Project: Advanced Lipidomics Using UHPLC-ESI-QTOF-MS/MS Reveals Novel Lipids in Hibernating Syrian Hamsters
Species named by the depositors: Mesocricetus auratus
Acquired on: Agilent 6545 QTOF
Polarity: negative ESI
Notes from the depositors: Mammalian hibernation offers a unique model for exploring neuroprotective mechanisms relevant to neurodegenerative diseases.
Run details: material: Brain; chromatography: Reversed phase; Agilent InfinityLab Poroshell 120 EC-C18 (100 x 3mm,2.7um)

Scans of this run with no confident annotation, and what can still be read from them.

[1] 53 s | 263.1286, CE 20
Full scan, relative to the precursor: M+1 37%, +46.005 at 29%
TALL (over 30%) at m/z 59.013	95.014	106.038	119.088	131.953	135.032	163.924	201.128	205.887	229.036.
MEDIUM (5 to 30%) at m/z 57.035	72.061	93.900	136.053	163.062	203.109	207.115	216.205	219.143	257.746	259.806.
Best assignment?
Tentative composition C15H19O4-. Much of the strong signal is not assigned to this ion.

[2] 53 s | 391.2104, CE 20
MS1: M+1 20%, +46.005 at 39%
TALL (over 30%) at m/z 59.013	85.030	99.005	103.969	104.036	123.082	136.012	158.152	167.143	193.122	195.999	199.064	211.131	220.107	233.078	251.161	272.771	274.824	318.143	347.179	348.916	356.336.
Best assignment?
No confident match or formula.

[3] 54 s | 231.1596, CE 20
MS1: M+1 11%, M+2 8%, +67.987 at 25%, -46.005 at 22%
TALL (over 30%) at m/z 59.013 [C2H3O2-].
MEDIUM (5 to 30%) at m/z 58.006	71.014 [C3H3O2-]	79.055 [C6H7-]	87.046 [C4H7O2-]	105.070 [C8H9-]	113.095	129.091 [C7H13O2-]	141.129 [C9H17O- (C3H6O3 lost)]	160.040	167.120	169.121	214.014.
SHORT (up to 5%) at m/z 96.064	128.070	159.049	166.178	197.039.
What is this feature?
Tentative composition C12H23O4-.

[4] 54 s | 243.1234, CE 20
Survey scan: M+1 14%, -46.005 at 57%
TALL (over 30%) at m/z 59.014 [C2H3O2-]	71.013 [C3H3O2-]	80.028	111.044 [C6H7O2-].
MEDIUM (5 to 30%) at m/z 60.992 [CHO3-]	72.991	85.028 [C4H5O2-]	87.007 [C3H3O3-]	98.935	99.084	109.043	110.036	121.067 [C8H9O-]	135.042	141.047	185.057	197.117 [C11H17O3- (CH2O2 lost)]	197.171	207.831	225.145.
SHORT (up to 5%) at m/z 79.957.
What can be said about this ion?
Tentative composition C12H19O5-.

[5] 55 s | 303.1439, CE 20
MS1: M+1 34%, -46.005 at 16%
TALL (over 30%) at m/z 59.014 [C2H3O2-]	71.011	83.012 [C4H3O2-]	113.098 [C7H13O-]	204.146.
MEDIUM (5 to 30%) at m/z 80.948	81.036 [C5H5O-]	96.006	114.023	129.091 [C7H13O2-]	155.146	163.115	174.041	181.121 [C11H17O2-]	200.119	209.875	213.054	259.174	264.213.
SHORT (up to 5%) at m/z 146.829	180.974.
What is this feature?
Tentative composition C14H23O7-. This ion alone may not settle the call.

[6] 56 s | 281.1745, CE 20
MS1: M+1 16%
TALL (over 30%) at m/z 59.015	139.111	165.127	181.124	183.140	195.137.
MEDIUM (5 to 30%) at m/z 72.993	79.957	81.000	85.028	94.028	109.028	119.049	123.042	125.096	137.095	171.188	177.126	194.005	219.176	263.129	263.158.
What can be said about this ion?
Candidate ion formulas, none certain: C16H25O4-, score 0.82; C10H26N4O3P-, score 0.14. Top candidate: [M-H]- of C16H26O4. If C16H25O4-: peaks explained: 219.176 C15H23O-, 195.137 C12H19O2-, 183.140 C11H19O2-, 181.124 C11H17O2-, 177.126 C12H17O-, 165.127 C11H17O-, 139.111 C9H15O-, 125.096 C8H13O-, 119.049 C8H7O-, 109.028 C6H5O2-, 85.028 C4H5O2-, 72.993 C2HO3-, 59.015 C2H3O2-.

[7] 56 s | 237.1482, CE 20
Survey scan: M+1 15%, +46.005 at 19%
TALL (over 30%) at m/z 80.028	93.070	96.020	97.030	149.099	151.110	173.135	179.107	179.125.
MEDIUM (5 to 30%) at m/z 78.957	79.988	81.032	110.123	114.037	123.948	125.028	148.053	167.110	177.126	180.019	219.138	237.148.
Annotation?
Losses from the precursor: H2O to 219.138, C2H4O2 to 177.126.

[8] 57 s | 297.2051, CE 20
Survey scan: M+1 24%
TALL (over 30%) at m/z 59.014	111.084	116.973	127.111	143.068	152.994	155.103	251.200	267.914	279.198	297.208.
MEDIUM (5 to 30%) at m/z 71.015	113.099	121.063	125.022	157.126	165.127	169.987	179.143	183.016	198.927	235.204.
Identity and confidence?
Losses from the precursor: CH2O2 to 251.200.

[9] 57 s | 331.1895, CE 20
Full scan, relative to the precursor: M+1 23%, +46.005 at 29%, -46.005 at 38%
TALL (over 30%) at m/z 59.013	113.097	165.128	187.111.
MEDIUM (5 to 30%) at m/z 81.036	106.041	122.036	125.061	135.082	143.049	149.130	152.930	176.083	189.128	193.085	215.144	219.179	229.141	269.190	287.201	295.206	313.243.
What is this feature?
Candidate ion formulas, none certain: C20H27O4-, score 0.58. If C20H27O4-: assigned ions: 287.201 C19H27O2-, 269.190 C19H25O-, 229.141 C12H21O4-, 215.144 C15H19O-, 193.085 C11H13O3-, 189.128 C13H17O-, 187.111 C13H15O-, 165.128 C11H17O-, 143.049 C10H7O-, 135.082 C9H11O-, 125.061 C7H9O2-, 113.097 C7H13O-, 81.036 C5H5O-, 59.013 C2H3O2-. Losses from the precursor: CO2 to 287.201.

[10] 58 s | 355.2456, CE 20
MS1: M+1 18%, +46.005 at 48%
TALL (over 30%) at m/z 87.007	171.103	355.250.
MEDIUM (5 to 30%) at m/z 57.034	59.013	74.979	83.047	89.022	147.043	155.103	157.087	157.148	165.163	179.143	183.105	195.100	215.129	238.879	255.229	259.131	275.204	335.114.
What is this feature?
No confident match or formula.

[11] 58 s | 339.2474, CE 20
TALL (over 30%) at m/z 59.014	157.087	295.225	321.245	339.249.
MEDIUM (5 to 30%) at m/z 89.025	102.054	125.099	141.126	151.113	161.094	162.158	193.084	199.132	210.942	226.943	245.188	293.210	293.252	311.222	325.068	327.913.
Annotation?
Unassigned.

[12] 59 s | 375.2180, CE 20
TALL (over 30%) at m/z 59.014 [C2H3O2-]	291.195 [C18H27O3- (C4H4O2 lost)]	309.204 [C18H29O4- (C4H2O lost)].
MEDIUM (5 to 30%) at m/z 41.999	57.035 [C3H5O-]	125.096 [C8H13O-]	139.074	143.068	143.105	162.138	185.962	191.143 [C13H19O-]	217.110 [C10H17O5-]	221.154 [C14H21O2-]	228.147	233.152 [C15H21O2-]	251.883	293.206	311.223	313.225	320.780	337.216.
Identity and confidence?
Tentative composition C22H31O5-.

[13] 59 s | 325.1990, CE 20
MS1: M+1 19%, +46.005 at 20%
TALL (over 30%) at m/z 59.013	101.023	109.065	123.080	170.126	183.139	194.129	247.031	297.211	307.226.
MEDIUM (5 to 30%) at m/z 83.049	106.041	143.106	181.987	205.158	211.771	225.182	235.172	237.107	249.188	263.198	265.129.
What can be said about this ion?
Not annotated.

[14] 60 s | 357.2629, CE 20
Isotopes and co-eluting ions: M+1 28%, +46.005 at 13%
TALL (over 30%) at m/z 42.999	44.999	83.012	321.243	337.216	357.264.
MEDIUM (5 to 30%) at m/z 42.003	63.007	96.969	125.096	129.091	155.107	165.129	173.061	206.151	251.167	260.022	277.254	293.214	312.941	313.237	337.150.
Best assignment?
Losses from the precursor: 2 H2O to 321.243.

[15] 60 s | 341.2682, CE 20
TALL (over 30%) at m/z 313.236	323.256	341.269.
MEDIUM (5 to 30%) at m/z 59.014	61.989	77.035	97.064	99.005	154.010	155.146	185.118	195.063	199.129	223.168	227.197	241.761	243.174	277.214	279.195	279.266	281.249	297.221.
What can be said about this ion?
Candidate ion formulas, none certain: C20H37O4-, score 0.93. If C20H37O4-: peaks explained: 323.256 C20H35O3-, 313.236 C18H33O4-, 281.249 C18H33O2-, 279.266 C19H35O-, 279.195 C17H27O3-, 277.214 C18H29O2-, 243.174 C17H23O-, 223.168 C14H23O2-, 185.118 C10H17O3-, 97.064 C6H9O-, 59.014 C2H3O2-. Losses from the precursor: H2O to 323.256, C2H4 to 313.236. The spectrum may be mixed.
